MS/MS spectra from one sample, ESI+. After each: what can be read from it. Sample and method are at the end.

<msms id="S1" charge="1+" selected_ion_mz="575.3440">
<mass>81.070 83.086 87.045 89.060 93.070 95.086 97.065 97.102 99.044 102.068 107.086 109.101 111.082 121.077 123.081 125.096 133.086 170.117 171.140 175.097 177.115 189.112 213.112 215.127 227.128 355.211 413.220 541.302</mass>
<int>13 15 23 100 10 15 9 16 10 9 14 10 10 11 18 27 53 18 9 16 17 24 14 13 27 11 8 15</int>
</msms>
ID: Ion formula probably C30H47N4O7+. The call may need more than this one scan. Observed at 4.5 min.

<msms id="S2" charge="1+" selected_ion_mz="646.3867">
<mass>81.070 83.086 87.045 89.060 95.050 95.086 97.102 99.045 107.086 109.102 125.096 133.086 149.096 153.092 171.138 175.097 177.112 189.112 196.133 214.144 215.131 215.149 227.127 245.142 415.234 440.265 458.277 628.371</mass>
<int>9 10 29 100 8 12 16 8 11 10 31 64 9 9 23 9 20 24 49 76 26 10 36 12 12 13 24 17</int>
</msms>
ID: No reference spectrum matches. No confident formula. Small ions: 109.102 C8H13+, 107.086 C8H11+, 97.102 C7H13+, 95.086 C7H11+, 89.060 C4H9O2+, 87.045 C4H7O2+, 83.086 C6H11+, 81.070 C6H9+. Possible markers: 89.060 (polyethylene glycol unit). Observed at 4.5 min.

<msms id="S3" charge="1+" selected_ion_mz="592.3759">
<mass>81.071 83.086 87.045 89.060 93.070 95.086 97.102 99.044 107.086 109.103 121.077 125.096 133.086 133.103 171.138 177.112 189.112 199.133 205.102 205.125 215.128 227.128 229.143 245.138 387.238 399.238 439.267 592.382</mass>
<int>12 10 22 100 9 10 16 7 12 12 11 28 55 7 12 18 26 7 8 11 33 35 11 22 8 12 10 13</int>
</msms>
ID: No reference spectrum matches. No confident formula. Small ions: 107.086 C8H11+, 97.102 C7H13+, 95.086 C7H11+, 93.070 C7H9+, 89.060 C4H9O2+, 87.045 C4H7O2+, 83.086 C6H11+, 81.071 C6H9+. Possible markers: 89.060 (polyethylene glycol unit). Observed at 4.5 min.

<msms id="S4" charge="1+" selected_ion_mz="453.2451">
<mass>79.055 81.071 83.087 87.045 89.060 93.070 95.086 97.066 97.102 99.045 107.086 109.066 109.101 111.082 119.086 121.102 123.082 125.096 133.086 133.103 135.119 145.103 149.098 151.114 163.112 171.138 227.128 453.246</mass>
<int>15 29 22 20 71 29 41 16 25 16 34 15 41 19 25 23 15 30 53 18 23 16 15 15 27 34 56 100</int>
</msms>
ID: The ion at 227.128 would be the monomer if this is a proton-bound dimer. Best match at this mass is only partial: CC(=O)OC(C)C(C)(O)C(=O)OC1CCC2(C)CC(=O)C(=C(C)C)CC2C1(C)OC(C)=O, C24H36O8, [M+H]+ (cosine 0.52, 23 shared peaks). No confident formula. Small ions: 119.086 C9H11+, 109.101 C8H13+, 107.086 C8H11+, 97.102 C7H13+, 95.086 C7H11+, 93.070 C7H9+, 89.060 C4H9O2+, 81.071 C6H9+. Possible markers: 89.060 (polyethylene glycol unit). Observed at 4.5 min.

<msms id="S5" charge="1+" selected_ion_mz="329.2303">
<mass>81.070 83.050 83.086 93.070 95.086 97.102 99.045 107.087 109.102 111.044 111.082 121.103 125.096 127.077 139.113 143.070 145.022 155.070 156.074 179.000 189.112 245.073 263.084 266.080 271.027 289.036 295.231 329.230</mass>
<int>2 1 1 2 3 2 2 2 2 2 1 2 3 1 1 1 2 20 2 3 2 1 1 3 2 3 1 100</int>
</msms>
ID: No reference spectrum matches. No confident formula. Small ions: 109.102 C8H13+, 99.045 C5H7O2+, 97.102 C7H13+, 95.086 C7H11+, 93.070 C7H9+, 83.086 C6H11+, 83.050 C5H7O+, 81.070 C6H9+. Observed at 4.5 min.

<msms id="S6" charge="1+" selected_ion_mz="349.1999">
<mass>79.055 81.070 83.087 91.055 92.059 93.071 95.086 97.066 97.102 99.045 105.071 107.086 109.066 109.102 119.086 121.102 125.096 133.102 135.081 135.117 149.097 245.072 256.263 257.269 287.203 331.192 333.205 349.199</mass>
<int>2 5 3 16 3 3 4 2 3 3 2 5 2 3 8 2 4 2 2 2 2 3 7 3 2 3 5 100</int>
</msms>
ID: Ion formula probably C20H29O5+. A better scan would help confirm this. Observed at 4.5 min.

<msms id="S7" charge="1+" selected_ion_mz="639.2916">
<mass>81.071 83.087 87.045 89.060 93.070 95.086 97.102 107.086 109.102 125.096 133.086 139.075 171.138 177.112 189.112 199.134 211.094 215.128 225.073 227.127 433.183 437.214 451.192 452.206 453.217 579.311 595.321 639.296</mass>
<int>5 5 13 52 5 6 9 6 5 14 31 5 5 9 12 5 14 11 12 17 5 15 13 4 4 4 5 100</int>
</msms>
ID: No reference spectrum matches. Ranked ion formulas (unconfirmed): C37H44NaO8+ 0.11. Small ions: 109.102 C8H13+, 107.086 C8H11+, 97.102 C7H13+, 95.086 C7H11+, 93.070 C7H9+, 89.060 C4H9O2+, 87.045 C4H7O2+, 81.071 C6H9+. Possible markers: 89.060 (polyethylene glycol unit). Observed at 4.5 min.

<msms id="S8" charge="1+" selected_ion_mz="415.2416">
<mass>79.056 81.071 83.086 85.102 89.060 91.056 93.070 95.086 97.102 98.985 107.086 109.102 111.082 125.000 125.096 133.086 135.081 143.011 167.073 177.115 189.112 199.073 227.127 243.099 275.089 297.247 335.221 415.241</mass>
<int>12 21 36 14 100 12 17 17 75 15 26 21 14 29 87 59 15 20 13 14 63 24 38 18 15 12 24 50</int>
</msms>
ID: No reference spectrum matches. No confident formula. Small ions: 109.102 C8H13+, 107.086 C8H11+, 97.102 C7H13+, 95.086 C7H11+, 93.070 C7H9+, 89.060 C4H9O2+, 83.086 C6H11+, 81.071 C6H9+. Possible markers: 89.060 (polyethylene glycol unit). Observed at 4.5 min.

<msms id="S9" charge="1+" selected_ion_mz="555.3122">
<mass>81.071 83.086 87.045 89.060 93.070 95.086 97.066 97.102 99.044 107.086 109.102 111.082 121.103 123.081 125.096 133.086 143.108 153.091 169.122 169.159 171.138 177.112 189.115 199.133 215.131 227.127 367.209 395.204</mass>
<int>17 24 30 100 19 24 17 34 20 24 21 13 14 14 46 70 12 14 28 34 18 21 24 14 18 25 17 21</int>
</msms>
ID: Ion formula probably C27H48NaO10+. Observed at 4.5 min.

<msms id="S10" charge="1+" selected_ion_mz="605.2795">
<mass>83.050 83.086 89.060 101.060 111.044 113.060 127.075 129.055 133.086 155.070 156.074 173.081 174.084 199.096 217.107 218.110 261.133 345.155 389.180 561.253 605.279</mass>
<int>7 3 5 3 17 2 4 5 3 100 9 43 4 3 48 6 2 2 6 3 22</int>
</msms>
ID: Fragments: 217.107 C10H17O5+, 155.070 C8H11O3+. C28H45O14+; most likely C28H44O14 as [M+H]+. No structure assigned. Observed at 4.5 min.

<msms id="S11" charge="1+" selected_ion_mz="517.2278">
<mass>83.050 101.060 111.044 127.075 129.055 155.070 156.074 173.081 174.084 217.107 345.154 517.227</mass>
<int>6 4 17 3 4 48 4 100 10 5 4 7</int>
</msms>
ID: Main product ions: 173.081 C8H13O4+, 155.070 C8H11O3+, 111.044 C6H7O2+. C24H37O12+; most likely C24H36O12 as [M+H]+. No structure assigned. Observed at 4.5 min.
Possible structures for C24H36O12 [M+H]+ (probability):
  0.20 O=C1CCCCC(=O)OCCOC(=O)CCCCC(=O)OCCOC(=O)CCCCC(=O)OCCO1 (in silico)
  0.80 other

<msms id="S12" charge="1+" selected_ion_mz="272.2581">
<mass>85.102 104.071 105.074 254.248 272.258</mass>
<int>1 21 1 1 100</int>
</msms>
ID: Likely 2-(Dodecyldimethylammonio)acetate, CCCCCCCCCCCC[N+](C)(C)CC(=O)[O-] or a close isomer (C16H33NO2, [M+H]+). Observed at 4.6 min.
Possible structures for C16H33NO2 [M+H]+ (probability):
  0.79 2-(Dodecyldimethylammonio)acetate, CCCCCCCCCCCC[N+](C)(C)CC(=O)[O-]
  0.21 other

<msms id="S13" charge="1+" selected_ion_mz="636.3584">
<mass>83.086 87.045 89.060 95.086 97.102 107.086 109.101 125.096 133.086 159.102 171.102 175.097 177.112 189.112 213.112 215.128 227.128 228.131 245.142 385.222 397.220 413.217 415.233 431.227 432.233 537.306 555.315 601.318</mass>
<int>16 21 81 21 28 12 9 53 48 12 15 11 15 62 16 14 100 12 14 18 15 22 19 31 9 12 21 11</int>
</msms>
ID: Ion formula probably C30H54NO13+. Observed at 4.6 min.

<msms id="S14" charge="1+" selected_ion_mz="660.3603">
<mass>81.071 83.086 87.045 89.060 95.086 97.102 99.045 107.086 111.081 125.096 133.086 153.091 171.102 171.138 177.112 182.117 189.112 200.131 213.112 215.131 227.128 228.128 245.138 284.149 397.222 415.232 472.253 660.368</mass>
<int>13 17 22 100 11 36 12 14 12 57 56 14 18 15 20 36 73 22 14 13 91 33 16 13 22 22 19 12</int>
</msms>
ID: C32H54NO13+; most likely C32H53NO13 as [M+H]+. No structure assigned. A better scan would help confirm this. Observed at 4.6 min.

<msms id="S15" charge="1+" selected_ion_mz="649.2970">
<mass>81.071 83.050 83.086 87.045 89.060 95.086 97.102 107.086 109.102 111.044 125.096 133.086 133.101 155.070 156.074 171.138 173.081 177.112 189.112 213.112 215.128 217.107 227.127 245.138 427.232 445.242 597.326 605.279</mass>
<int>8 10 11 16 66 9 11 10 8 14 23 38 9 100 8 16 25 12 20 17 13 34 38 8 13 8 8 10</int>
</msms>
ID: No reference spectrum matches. No confident formula. Small ions: 109.102 C8H13+, 107.086 C8H11+, 97.102 C7H13+, 95.086 C7H11+, 89.060 C4H9O2+, 87.045 C4H7O2+, 83.086 C6H11+, 83.050 C5H7O+. Possible markers: 89.060 (polyethylene glycol unit). Observed at 4.6 min.

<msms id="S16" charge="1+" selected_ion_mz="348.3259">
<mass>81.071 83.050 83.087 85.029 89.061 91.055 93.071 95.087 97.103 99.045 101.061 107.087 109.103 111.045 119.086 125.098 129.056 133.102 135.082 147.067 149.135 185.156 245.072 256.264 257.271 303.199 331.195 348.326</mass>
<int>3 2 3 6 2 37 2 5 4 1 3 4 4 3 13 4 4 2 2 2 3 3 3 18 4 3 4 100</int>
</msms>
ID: C23H42NO+; most likely C23H42NO as [M]+. No structure assigned. A better scan would help confirm this. Observed at 4.6 min.

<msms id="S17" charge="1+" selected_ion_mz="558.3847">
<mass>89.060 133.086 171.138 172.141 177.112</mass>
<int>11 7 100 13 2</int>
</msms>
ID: [M+NH4]+ of C26H52O11, probably CCCCCCCC(=O)OCCOCCOCCOCCOCCOCCOCCOCCOCCO. Class: Fatty Acyls. Observed at 4.6 min.
Possible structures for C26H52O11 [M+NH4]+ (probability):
  0.74 CCCCCCCC(=O)OCCOCCOCCOCCOCCOCCOCCOCCOCCO
  0.05 CCCCC(CC)C(=O)OCCOCCOCCOCCOCCOCCOCCOCCOCCO
  0.21 other

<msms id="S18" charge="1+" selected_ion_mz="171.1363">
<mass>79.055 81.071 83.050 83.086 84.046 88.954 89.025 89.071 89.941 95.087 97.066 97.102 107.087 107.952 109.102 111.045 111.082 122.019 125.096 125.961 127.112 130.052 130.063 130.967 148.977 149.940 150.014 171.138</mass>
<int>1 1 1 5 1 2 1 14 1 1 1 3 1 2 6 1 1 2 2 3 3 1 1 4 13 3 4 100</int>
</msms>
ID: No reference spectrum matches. No confident formula. Small ions: 109.102 C8H13+, 97.102 C7H13+. Observed at 4.6 min.

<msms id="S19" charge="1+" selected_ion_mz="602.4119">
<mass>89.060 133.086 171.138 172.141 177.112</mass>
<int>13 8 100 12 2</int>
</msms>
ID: Ion formula probably C28H60NO12+. Another ion of the same compound would help confirm this. Observed at 4.6 min.

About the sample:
Organism: Homo sapiens
Acquired on: Q Exactive
Preparation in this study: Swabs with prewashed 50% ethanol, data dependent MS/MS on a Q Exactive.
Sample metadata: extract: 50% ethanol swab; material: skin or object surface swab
Project: MS Group 4 Person 4.1 through 4.4
Accession: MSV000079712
